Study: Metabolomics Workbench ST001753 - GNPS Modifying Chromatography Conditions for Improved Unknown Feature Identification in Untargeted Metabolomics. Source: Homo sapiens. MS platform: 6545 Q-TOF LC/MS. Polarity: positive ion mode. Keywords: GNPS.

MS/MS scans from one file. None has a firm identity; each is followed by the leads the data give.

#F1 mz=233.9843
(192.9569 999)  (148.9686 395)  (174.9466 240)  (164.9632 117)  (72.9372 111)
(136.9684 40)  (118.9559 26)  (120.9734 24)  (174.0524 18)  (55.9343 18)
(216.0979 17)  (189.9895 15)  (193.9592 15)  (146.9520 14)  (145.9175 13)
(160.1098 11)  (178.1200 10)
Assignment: Reads as inorganic or metal-containing ion.

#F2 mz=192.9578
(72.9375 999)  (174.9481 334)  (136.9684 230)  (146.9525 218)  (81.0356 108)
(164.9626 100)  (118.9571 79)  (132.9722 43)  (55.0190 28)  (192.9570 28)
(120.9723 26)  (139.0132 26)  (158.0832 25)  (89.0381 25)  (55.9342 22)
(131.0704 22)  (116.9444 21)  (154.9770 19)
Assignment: Reads as inorganic or metal-containing ion.

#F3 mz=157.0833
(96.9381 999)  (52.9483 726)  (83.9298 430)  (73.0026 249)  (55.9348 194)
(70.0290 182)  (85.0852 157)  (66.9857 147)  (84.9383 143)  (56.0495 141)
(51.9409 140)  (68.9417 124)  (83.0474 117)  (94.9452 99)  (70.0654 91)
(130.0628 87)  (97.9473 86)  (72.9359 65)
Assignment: Reads as inorganic or metal-containing ion.

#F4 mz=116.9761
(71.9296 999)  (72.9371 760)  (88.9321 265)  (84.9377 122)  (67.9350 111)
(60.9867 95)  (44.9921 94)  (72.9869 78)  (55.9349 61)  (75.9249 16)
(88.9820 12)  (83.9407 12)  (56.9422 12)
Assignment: Reads as inorganic or metal-containing ion.

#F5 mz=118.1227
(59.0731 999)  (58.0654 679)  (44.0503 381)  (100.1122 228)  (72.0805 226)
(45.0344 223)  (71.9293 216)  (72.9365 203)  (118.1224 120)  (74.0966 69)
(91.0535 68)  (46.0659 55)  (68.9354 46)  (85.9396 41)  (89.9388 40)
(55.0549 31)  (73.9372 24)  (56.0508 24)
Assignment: [M+H]+ of C6H15NO; best candidate, uncertain: N,N-Diethylethanolamine, CCN(CC)CCO. The call may need more than this one scan.
Possible structures for C6H15NO [M+H]+ (probability): N,N-Diethylethanolamine, CCN(CC)CCO 55% | something else 45%

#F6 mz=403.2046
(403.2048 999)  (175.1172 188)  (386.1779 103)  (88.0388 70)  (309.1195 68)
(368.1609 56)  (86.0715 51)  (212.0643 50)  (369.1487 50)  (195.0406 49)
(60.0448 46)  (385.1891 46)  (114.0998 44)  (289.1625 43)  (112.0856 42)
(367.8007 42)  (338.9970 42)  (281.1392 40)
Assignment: Ion formula probably C14H27N8O6+.
Possible structures for C14H26N8O6 [M+H]+ (probability): Asn-Asn-Arg, NC(=O)CC(N)C(=O)NC(CC(N)=O)C(=O)NC(CCCN=C(N)N)C(=O)O 22% | Asn-Arg-Asn, NC(=O)CC(N)C(=O)NC(CCCN=C(N)N)C(=O)NC(CC(N)=O)C(=O)O 5% | something else 73%

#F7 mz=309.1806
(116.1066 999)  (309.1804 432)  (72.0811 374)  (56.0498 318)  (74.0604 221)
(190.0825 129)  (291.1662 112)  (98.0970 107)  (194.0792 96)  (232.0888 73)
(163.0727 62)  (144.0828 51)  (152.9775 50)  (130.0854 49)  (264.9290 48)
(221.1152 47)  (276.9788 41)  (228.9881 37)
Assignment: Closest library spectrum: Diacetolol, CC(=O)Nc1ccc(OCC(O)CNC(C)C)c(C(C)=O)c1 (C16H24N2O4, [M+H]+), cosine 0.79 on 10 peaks; too weak to name it. Candidate ion formulas, none certain: C16H25N2O4+, score 0.88. Top candidate: [M+H]+ of C16H24N2O4. Low-mass fragments fit 116.1066 C6H14NO+, 74.0604 C3H8NO+, 72.0811 C4H10N+, 56.0498 C3H6N+.

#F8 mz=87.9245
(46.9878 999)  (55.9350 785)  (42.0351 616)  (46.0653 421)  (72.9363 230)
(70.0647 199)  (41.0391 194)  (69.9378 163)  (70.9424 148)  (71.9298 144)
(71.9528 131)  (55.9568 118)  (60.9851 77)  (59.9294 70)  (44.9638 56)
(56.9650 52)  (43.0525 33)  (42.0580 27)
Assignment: Reads as inorganic or metal-containing ion.

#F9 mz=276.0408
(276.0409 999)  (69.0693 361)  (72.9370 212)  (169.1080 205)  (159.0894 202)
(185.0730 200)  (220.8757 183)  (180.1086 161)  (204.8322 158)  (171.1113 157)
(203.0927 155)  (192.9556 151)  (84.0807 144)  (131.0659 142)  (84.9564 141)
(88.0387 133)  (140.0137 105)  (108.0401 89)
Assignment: Low-mass fragments fit 69.0693 C5H9+.

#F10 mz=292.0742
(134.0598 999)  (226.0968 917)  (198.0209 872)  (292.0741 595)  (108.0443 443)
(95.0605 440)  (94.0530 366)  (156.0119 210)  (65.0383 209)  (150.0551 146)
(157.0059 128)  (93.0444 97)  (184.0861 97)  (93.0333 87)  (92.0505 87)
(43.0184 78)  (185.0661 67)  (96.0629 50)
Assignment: Likely CC(=O)Nc1ccc(S(=O)(=O)Nc2ccccn2)cc1 (C13H13N3O3S, [M+H]+). Class: Benzene and substituted derivatives.
Possible structures for C13H13N3O3S [M+H]+ (probability): CC(=O)Nc1ccc(S(=O)(=O)Nc2ccccn2)cc1 82% | something else 18%

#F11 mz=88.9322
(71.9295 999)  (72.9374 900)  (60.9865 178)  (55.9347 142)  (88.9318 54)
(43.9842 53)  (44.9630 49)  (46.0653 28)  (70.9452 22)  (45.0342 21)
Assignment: Reads as inorganic or metal-containing ion.

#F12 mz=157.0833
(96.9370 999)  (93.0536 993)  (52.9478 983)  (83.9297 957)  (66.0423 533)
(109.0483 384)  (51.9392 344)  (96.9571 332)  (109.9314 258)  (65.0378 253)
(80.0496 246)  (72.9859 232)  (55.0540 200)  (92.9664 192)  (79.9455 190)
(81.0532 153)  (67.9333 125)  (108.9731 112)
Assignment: Low-mass fragments fit 80.0496 C5H6N+, 65.0378 C5H5+.

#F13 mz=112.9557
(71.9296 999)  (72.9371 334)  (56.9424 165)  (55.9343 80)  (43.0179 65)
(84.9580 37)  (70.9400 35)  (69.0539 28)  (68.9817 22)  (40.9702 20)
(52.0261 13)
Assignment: Reads as inorganic or metal-containing ion.

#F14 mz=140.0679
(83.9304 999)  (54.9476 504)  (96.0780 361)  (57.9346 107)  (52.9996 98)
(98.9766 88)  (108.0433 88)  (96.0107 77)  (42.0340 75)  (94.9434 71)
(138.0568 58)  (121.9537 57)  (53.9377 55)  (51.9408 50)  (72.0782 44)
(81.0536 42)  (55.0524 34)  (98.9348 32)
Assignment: Ion formula probably C5H11NNaO2+. The call may need more than this one scan. Some main peaks are unassigned, so the spectrum may be mixed.

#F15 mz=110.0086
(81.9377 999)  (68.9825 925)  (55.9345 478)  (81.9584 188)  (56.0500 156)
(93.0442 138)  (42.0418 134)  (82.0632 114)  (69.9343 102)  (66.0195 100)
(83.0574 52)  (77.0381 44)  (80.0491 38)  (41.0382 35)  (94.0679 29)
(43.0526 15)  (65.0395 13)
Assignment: Reads as inorganic or metal-containing ion.
